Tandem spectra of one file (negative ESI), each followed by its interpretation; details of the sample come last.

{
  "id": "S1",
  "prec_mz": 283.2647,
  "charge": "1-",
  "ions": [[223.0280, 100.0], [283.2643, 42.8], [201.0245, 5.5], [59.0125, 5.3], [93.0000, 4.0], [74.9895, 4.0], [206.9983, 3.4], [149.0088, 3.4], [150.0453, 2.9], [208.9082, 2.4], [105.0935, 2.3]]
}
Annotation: Ion formula probably C18H35O2-. Some main peaks are unassigned, so the spectrum may be mixed. Observed at 257 s.

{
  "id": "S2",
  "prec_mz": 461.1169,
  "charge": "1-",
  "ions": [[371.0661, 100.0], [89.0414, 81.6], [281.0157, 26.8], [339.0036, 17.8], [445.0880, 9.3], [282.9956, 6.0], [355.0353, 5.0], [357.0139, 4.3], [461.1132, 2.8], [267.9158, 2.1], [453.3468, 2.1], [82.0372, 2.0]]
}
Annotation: Ranked ion formulas (unconfirmed): C25H19ClFN4O2- (82% of fragment height). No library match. Observed at 261 s.

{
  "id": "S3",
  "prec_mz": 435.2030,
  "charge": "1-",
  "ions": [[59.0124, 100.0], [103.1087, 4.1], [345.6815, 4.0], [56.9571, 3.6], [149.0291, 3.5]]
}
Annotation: Ion formula probably C23H31O8-. Observed at 261 s.

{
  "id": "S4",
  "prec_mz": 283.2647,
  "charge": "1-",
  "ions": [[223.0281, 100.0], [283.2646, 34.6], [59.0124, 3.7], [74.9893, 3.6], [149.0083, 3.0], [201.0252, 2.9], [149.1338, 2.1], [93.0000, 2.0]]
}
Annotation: Ion formula probably C18H35O2-. Some main peaks are unassigned, so the spectrum may be mixed. Observed at 266 s.

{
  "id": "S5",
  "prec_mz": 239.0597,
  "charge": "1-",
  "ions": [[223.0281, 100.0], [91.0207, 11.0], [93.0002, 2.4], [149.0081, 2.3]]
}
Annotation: Ranked ion formulas (unconfirmed): C8H15O6S- (50% of fragment height); C11H12ClN2O2- (50% of fragment height). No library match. Observed at 271 s.

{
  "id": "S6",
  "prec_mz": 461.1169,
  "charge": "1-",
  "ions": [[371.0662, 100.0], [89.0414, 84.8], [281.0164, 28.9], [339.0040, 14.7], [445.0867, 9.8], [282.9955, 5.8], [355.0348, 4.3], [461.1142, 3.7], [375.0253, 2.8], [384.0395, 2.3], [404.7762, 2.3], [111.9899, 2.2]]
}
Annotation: No formula scored well. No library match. Observed at 277 s.

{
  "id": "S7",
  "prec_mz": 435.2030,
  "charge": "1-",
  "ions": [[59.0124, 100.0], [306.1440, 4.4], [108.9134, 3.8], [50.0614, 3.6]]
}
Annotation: Ion formula probably C23H31O8-. This scan alone may not settle the call. Observed at 278 s.

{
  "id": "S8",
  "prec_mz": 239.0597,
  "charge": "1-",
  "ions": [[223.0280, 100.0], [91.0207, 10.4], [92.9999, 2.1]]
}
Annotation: Ranked ion formulas (unconfirmed): C8H15O6S- (54% of fragment height); C11H12ClN2O2- (62% of fragment height). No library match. Observed at 280 s.

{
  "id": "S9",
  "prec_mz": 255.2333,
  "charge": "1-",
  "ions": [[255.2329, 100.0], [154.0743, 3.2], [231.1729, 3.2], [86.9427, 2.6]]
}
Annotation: Ion formula probably C16H31O2-. Observed at 283 s.

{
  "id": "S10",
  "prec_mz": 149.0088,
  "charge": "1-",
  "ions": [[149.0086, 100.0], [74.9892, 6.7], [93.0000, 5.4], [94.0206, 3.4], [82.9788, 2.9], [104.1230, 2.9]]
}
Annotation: Ion formula probably C4H5O6-. Observed at 284 s.

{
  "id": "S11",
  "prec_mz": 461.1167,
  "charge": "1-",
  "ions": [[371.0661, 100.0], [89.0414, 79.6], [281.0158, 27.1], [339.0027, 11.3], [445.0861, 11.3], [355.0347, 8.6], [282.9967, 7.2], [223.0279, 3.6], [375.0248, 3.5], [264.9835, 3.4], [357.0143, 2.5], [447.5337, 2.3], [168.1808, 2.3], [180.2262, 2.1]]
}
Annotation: Ranked ion formulas (unconfirmed): C25H19ClFN4O2- (82% of fragment height). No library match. Observed at 294 s.

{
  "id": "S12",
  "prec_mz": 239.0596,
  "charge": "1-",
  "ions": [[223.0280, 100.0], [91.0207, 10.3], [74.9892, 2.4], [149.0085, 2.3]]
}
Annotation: Ranked ion formulas (unconfirmed): C11H12ClN2O2- (91% of fragment height). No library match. Observed at 296 s.

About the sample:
Species: Homo sapiens
Mass spectrometer: Thermo Scientific Q Exactive Orbitrap
Method: lipidomics negative mode
Treatment: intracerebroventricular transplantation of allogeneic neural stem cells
Time: run-in start (before transplantation)
Clinical group: secondary progressive multiple sclerosis
Material: cerebrospinal fluid
Sample metadata: time group: START
Title: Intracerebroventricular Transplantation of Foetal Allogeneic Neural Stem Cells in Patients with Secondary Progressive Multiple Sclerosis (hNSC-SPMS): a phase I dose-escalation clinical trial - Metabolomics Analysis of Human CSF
